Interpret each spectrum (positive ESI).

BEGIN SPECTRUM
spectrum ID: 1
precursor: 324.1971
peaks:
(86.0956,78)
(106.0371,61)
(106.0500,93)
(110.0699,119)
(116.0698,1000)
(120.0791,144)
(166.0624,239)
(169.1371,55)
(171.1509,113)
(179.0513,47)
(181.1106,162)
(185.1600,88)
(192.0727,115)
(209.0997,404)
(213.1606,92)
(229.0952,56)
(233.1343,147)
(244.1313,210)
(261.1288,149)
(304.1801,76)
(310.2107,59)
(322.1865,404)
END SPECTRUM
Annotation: Losses from the precursor: C3H9NO2 to 233.1343. By mass alone: 171.1509 C9H19N2O+, 116.0698 C5H10NO2+, 86.0956 C5H12N+. No formula scored well. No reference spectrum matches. Retention 167 s.

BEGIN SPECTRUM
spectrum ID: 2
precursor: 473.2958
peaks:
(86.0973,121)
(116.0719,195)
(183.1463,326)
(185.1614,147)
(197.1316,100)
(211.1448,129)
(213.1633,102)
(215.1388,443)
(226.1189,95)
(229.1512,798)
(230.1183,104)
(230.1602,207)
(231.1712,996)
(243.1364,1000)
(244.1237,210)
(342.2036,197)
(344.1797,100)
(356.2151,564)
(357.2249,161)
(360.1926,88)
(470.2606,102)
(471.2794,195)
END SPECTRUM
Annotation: Best ion formula, uncertain: C22H41N4O7+. Confidence 0.56. Retention 171 s.
Peak formulas, by exact mass: 360.1926 C19H26N3O4+ (C3H15NO3 lost) | 356.2151 C17H30N3O5+ (C5H11NO2 lost) | 344.1797 C15H26N3O6+ (C7H15NO lost) | 230.1183 C14H16NO2+ | 226.1189 C10H16N3O3+ | 215.1388 C10H19N2O3+ | 213.1633 C16H21+ | 211.1448 C11H19N2O2+ | 197.1316 C15H17+ | 116.0719 C5H10NO2+ | 86.0973 C5H12N+

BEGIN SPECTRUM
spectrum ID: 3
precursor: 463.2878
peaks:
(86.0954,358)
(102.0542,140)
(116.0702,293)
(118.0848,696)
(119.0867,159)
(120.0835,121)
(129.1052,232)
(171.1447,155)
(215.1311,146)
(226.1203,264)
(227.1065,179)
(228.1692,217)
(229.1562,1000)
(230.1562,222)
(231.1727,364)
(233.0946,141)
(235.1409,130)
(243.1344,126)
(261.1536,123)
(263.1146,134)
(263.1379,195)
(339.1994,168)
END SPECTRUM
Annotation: Best ion formula, uncertain: C22H40N4NaO5+. Another ion of the same compound would help confirm this. Confidence 0.66. Retention 180 s.
Peak formulas, by exact mass: 230.1562 C15H20NO+ | 116.0702 C5H10NO2+ | 102.0542 C4H8NO2+ | 86.0954 C5H12N+

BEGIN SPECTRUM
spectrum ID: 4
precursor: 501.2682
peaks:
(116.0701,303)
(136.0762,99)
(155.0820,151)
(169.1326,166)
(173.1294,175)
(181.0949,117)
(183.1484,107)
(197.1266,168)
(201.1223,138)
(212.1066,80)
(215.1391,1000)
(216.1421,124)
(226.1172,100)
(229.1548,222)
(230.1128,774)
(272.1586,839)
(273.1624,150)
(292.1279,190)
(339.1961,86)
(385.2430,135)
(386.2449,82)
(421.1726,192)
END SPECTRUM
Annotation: C21H37N6O8+; most likely C21H36N6O8 as [M+H]+. No structure assigned. A better scan would help confirm this. Confidence 0.72. Retention 183 s.
Peak formulas, by exact mass: 230.1128 C9H16N3O4+ | 229.1548 C11H21N2O3+ | 226.1172 C10H16N3O3+ | 215.1391 C10H19N2O3+ | 212.1066 C14H14NO+ | 201.1223 C9H17N2O3+ | 183.1484 C10H19N2O+ | 173.1294 C8H17N2O2+ | 169.1326 C9H17N2O+ | 155.0820 C7H11N2O2+ | 136.0762 C8H10NO+ | 116.0701 C5H10NO2+

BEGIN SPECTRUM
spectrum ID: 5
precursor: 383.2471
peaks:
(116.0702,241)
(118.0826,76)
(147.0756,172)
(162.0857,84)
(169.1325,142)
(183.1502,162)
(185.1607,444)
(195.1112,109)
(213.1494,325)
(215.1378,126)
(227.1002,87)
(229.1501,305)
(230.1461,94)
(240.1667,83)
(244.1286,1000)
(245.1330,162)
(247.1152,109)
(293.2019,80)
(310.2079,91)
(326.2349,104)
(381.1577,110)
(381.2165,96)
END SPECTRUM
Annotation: By mass alone: 116.0702 C5H10NO2+. No formula scored well. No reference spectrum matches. Retention 192 s.

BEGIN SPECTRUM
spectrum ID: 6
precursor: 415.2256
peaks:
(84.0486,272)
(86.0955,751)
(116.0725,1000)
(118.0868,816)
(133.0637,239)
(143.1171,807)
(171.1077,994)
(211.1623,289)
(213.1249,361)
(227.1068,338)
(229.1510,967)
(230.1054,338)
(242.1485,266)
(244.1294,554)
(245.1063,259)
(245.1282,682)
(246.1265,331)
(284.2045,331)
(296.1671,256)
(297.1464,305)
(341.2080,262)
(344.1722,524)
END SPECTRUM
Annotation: By mass alone: 118.0868 C5H12NO2+, 86.0955 C5H12N+. Often a marker: 86.0955 (leucine or isoleucine immonium); isomers are possible. No formula scored well. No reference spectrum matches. Retention 193 s.

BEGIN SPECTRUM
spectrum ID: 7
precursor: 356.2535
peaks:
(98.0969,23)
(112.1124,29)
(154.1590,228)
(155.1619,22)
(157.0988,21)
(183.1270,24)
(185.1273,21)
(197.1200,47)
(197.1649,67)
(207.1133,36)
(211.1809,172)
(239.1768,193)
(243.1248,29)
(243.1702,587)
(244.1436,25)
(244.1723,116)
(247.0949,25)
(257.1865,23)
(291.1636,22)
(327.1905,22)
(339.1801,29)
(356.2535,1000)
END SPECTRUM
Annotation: C18H34N3O4+; most likely C18H33N3O4 as [M+H]+. No structure assigned. Class: Carboxylic acids and derivatives. A better scan would help confirm this. Confidence 0.75. Retention 195 s.
Peak formulas, by exact mass: 356.2535 precursor | 243.1702 C12H23N2O3+ (C6H11NO lost) | 239.1768 C13H23N2O2+ (C5H11NO2 lost) | 211.1809 C12H23N2O+ (C6H11NO3 lost) | 197.1649 C11H21N2O+ (C7H13NO3 lost) | 154.1590 C10H20N+ | 112.1124 C7H14N+

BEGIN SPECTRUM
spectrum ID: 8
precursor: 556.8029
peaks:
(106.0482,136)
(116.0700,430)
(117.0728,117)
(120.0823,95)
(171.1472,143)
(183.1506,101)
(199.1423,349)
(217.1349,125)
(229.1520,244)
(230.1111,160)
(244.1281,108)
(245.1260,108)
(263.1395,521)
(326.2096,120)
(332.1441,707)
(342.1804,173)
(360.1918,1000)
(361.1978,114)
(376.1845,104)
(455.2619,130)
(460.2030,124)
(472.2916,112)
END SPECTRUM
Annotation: By mass alone: 116.0700 C5H10NO2+, 106.0482 C3H8NO3+. No formula scored well. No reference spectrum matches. Retention 196 s.

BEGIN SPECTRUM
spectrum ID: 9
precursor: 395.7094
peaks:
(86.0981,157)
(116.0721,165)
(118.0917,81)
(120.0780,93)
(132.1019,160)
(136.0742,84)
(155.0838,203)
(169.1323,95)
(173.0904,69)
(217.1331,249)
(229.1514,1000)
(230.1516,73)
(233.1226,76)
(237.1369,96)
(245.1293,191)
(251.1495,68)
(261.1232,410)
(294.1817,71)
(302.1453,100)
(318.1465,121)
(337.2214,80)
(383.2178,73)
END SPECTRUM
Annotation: By mass alone: 116.0721 C5H10NO2+, 86.0981 C5H12N+. Often a marker: 86.0981 (leucine or isoleucine immonium); isomers are possible. No formula scored well. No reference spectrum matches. Retention 202 s.

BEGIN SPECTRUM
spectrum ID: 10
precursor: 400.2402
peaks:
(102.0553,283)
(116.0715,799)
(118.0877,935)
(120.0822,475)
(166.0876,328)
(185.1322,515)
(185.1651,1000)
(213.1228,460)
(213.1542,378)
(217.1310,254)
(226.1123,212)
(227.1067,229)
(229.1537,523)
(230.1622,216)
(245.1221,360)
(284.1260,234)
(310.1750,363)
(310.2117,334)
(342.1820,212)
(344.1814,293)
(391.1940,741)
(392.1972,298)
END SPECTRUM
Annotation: Losses from the precursor: C4H8 to 344.1814. By mass alone: 118.0877 C5H12NO2+, 116.0715 C5H10NO2+, 102.0553 C4H8NO2+. No formula scored well. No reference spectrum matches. Retention 204 s.

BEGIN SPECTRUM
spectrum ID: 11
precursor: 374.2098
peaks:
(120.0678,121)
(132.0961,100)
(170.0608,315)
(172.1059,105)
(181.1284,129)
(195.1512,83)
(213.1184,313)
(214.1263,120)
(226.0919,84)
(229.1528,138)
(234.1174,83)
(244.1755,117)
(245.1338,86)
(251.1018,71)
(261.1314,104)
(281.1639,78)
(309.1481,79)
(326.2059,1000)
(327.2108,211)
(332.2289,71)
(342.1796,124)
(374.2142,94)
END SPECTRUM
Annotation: Losses from the precursor: CH4S to 326.2059. Formula candidates: C17H32N3O4S+, score 0.12. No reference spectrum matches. Retention 204 s.

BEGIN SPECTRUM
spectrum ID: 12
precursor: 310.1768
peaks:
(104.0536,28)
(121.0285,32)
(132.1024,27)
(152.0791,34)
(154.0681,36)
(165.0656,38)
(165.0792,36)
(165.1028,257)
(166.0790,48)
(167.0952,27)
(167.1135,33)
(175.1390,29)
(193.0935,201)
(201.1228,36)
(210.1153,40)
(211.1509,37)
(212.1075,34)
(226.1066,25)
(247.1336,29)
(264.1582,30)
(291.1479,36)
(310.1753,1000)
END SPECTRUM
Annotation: C15H24N3O4+; most likely C15H23N3O4 as [M+H]+. No structure assigned. Class: Carboxylic acids and derivatives. A better scan would help confirm this. Confidence 0.80. Retention 204 s.
Peak formulas, by exact mass: 310.1753 precursor | 226.1066 C11H16NO4+ (C4H8N2 lost) | 212.1075 C14H14NO+ (CH10N2O3 lost) | 201.1228 C9H17N2O3+ (C6H7NO lost) | 165.1028 C9H13N2O+ (C6H11NO3 lost) | 165.0656 C8H9N2O2+ (C7H15NO2 lost) | 132.1024 C6H14NO2+ (C9H10N2O2 lost) | 121.0285 C7H5O2+ (C8H19N3O2 lost)

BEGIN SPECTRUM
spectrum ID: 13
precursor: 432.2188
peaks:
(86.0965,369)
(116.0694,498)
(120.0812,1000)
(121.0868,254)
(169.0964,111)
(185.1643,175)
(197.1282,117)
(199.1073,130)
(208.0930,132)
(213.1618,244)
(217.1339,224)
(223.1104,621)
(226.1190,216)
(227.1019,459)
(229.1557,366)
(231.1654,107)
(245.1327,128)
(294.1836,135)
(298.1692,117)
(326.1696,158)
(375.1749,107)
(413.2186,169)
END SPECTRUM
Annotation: By mass alone: 116.0694 C5H10NO2+, 86.0965 C5H12N+. Often a marker: 86.0965 (leucine or isoleucine immonium); isomers are possible. No formula scored well. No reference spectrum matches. Retention 205 s.

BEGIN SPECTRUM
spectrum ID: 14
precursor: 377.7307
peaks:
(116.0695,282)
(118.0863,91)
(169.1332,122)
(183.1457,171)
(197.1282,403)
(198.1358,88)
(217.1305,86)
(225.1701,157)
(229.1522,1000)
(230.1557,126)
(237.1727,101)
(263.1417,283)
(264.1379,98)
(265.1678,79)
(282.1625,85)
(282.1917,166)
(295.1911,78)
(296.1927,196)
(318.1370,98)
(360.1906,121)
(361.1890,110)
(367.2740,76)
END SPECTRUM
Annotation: By mass alone: 118.0863 C5H12NO2+, 116.0695 C5H10NO2+. No formula scored well. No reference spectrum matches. Retention 206 s.

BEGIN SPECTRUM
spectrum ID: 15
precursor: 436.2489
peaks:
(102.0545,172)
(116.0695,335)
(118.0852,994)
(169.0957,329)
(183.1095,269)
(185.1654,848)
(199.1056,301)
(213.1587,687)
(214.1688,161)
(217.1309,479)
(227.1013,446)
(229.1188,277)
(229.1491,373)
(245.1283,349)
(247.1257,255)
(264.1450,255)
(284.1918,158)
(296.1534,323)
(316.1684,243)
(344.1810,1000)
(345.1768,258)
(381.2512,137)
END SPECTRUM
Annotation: By mass alone: 118.0852 C5H12NO2+, 116.0695 C5H10NO2+, 102.0545 C4H8NO2+. No formula scored well. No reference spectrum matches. Retention 207 s.

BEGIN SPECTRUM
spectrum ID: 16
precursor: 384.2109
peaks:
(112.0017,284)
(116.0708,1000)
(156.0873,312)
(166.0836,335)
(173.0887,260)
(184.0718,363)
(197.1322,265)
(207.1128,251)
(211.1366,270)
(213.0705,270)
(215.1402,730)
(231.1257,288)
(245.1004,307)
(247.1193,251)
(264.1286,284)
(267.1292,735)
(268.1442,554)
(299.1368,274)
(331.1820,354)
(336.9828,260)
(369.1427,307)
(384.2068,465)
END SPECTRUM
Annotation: By mass alone: 116.0708 C5H10NO2+, 112.0017 C4H2NO3+. No formula scored well. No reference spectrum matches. Retention 220 s.

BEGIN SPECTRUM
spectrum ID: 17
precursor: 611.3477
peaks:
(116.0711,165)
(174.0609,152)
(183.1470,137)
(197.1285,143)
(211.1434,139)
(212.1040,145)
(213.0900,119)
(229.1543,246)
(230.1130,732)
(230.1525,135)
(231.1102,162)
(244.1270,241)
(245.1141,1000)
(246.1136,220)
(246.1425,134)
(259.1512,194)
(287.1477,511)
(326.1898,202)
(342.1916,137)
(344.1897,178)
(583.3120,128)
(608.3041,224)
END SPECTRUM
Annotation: By mass alone: 116.0711 C5H10NO2+. No formula scored well. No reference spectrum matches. Retention 222 s.

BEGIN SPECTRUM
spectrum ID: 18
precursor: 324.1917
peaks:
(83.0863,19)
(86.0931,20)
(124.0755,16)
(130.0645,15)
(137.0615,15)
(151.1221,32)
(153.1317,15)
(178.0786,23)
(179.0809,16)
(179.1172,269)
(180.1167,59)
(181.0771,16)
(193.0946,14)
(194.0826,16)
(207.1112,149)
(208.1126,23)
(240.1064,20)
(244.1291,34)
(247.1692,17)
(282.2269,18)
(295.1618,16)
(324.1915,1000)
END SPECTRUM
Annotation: C16H26N3O4+; most likely C16H25N3O4 as [M+H]+. No structure assigned. Class: Carboxylic acids and derivatives. A better scan would help confirm this. Confidence 0.71. Retention 225 s.
Peak formulas, by exact mass: 324.1915 precursor | 295.1618 C15H23N2O4+ (CH3N lost) | 244.1291 C10H18N3O4+ (C6H8 lost) | 207.1112 C11H15N2O2+ (C5H11NO2 lost) | 194.0826 C10H12NO3+ (C6H14N2O lost) | 193.0946 C10H13N2O2+ (C6H13NO2 lost) | 179.1172 C10H15N2O+ (C6H11NO3 lost) | 179.0809 C9H11N2O2+ (C7H15NO2 lost) | 151.1221 C9H15N2+ (C7H11NO4 lost) | 130.0645 C9H8N+ (C7H18N2O4 lost) | 124.0755 C7H10NO+ | 83.0863 C6H11+

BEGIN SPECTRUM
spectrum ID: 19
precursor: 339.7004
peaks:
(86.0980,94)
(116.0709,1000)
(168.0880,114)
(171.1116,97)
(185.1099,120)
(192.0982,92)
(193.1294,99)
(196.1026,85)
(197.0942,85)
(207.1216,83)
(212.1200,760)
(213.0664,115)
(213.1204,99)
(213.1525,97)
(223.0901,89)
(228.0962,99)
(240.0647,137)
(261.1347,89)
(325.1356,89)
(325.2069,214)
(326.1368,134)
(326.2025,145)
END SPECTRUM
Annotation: By mass alone: 116.0709 C5H10NO2+, 86.0980 C5H12N+. No formula scored well. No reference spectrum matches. Retention 226 s.

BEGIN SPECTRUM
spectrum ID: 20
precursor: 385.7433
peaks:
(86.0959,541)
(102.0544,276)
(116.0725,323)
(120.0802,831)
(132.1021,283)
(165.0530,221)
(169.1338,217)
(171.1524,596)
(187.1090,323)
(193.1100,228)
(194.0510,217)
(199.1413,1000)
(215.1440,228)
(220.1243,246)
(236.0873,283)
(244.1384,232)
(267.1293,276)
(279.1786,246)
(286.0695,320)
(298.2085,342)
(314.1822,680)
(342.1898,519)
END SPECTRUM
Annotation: By mass alone: 102.0544 C4H8NO2+, 86.0959 C5H12N+. Often a marker: 86.0959 (leucine or isoleucine immonium); isomers are possible. No formula scored well. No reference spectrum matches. Retention 226 s.

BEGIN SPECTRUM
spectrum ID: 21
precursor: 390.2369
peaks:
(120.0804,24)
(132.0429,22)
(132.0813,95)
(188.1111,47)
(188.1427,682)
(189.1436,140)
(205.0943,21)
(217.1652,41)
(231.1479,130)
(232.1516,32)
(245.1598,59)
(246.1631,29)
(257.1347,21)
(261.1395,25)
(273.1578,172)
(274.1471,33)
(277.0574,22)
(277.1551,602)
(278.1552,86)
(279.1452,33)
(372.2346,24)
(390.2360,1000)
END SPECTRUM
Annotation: Best ion formula, uncertain: C21H32N3O4+. Confidence 0.78. Retention 227 s.
Peak formulas, by exact mass: 390.2360 precursor | 278.1552 C19H20NO+ (C2H12N2O3 lost) | 273.1578 C16H21N2O2+ (C5H11NO2 lost) | 231.1479 C14H19N2O+ (C7H13NO3 lost) | 188.1427 C13H18N+ | 132.0813 C9H10N+

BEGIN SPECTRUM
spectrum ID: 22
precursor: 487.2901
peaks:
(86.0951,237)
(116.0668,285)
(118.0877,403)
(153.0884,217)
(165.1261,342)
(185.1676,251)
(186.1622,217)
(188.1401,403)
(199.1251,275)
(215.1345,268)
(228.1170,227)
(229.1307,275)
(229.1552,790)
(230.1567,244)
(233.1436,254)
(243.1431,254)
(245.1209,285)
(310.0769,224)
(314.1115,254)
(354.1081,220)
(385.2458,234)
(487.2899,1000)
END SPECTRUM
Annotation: C26H39N4O5+; most likely C26H38N4O5 as [M+H]+. No structure assigned. A better scan would help confirm this. Confidence 0.73. Retention 227 s.
Peak formulas, by exact mass: 487.2899 precursor | 314.1115 C16H16N3O4+ (C10H23NO lost) | 243.1431 C10H19N4O3+ | 229.1552 C11H21N2O3+ | 188.1401 C8H18N3O2+ | 165.1261 C11H17O+ | 153.0884 C4H13N2O4+ | 118.0877 C5H12NO2+ | 86.0951 C5H12N+

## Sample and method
Species: Staphylococcus epidermidis
Acquired on: maXis
Study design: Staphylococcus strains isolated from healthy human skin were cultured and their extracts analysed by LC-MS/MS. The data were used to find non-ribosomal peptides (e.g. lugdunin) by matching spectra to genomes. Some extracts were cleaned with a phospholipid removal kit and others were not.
Extract: methanol
Setting: healthy human skin isolate
Material: bacterial culture supernatant extract
Medium: Tryptic Soy Broth
Study: Staphylococcus healthy skin isolates
Accession: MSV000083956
